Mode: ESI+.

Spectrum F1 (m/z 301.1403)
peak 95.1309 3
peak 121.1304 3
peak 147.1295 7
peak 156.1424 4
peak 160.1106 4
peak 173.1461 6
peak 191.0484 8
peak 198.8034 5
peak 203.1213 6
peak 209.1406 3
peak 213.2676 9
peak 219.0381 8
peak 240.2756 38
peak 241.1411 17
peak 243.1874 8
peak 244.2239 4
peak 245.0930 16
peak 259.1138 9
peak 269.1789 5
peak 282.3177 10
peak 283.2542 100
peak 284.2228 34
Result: Composition C16H22NaO4+; not identified further. A better scan would help confirm this. Some main peaks are unassigned, so the spectrum may be mixed. tR 532 s.

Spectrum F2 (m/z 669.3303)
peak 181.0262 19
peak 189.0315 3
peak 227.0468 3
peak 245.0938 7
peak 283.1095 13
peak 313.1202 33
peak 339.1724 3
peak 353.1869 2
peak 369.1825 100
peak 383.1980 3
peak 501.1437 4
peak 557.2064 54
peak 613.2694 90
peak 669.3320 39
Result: Losses from the precursor: C4H8 to 613.2694. Formula candidates: C34H55O9P2+ 0.25. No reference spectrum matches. tR 535 s.

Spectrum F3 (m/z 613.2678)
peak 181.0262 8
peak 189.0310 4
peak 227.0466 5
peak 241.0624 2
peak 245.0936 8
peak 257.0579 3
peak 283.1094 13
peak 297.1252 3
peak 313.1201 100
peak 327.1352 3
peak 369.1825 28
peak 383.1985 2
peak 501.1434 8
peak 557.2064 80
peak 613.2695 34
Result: Losses from the precursor: C4H8 to 557.2064. Formula candidates: C30H47O9P2+ 0.25. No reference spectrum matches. tR 537 s.

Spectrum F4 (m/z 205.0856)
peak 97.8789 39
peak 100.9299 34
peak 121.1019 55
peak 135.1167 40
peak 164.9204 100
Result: Composition C12H13O3+; not identified further. A better scan would help confirm this. tR 544 s.

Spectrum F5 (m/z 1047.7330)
peak 104.1068 53 = C5H14NO+
peak 124.9998 2
peak 184.0733 93 = C5H15NO4P+
peak 258.1101 3
peak 341.3051 3
peak 506.3609 19
peak 524.3711 100
peak 525.3752 3
Result: Composition C52H109N2O14P2+; not identified further. Likely class: Glycerophospholipids. tR 550 s.

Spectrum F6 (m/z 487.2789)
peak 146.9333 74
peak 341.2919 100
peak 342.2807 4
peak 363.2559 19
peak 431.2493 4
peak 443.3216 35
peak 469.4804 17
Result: Ion formula probably C23H45NaO7P+. A better scan would help confirm this. tR 553 s.

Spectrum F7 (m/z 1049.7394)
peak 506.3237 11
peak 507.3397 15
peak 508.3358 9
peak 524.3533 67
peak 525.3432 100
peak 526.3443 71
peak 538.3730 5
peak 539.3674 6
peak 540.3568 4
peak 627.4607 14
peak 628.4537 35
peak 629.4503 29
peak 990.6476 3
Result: Composition C52H109N2O14P2+; not identified further. What was isolated is the M+2 isotope of that ion. tR 554 s.

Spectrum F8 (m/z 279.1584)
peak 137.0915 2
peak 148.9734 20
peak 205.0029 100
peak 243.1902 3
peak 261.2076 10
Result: Composition C16H23O4+; not identified further. A better scan would help confirm this. Some main peaks are unassigned, so the spectrum may be mixed. tR 558 s.

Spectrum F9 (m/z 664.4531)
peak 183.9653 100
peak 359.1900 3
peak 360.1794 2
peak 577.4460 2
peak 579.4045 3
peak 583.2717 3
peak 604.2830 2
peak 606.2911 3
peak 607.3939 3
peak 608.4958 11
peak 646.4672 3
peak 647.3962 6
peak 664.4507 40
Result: Ion formula probably C34H67NO9P+. A better scan would help confirm this. tR 565 s.

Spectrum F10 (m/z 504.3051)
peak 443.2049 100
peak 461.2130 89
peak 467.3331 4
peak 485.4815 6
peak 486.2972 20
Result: Ion formula probably C23H48NNaO7P+. A better scan would help confirm this. Some main peaks are unassigned, so the spectrum may be mixed. tR 569 s.

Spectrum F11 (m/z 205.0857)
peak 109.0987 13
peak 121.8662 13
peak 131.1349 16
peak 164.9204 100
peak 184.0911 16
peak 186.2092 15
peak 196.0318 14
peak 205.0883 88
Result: Ion formula probably C12H13O3+. A better scan would help confirm this. tR 570 s.

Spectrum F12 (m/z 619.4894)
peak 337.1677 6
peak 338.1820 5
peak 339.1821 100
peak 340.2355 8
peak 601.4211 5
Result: Ion formula probably C36H68NaO6+. A better scan would help confirm this. tR 572 s.

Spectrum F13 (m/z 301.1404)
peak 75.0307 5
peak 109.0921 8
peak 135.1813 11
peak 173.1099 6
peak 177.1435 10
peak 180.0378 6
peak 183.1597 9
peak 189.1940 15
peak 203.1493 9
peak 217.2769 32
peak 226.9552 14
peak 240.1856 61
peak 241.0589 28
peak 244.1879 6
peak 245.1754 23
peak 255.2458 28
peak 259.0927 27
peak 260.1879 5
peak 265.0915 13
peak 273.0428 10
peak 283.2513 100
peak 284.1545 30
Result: Composition C16H22NaO4+; not identified further. Another ion of the same compound would help confirm this. Some main peaks are unassigned, so the spectrum may be mixed. tR 575 s.

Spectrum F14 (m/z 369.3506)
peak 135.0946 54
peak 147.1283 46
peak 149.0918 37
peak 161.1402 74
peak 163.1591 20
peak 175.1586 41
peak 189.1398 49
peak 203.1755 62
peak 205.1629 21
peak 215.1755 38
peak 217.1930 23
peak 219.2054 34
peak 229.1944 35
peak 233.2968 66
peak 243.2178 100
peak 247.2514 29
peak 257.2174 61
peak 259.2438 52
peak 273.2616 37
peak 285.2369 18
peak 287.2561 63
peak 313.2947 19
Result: Composition C27H45+; not identified further. A better scan would help confirm this. Some main peaks are unassigned, so the spectrum may be mixed. tR 576 s.

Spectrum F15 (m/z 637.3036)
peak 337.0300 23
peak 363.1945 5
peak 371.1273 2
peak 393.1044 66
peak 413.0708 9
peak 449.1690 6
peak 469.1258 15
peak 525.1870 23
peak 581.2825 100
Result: Ion formula probably C33H51O8P2+. A better scan would help confirm this. tR 580 s.

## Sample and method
Organism: Homo sapiens
MS platform: LTQ Velos ETD
Clinical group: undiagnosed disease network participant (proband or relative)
Method: LC-MS/MS lipidomics positive mode
Material: blood plasma
Data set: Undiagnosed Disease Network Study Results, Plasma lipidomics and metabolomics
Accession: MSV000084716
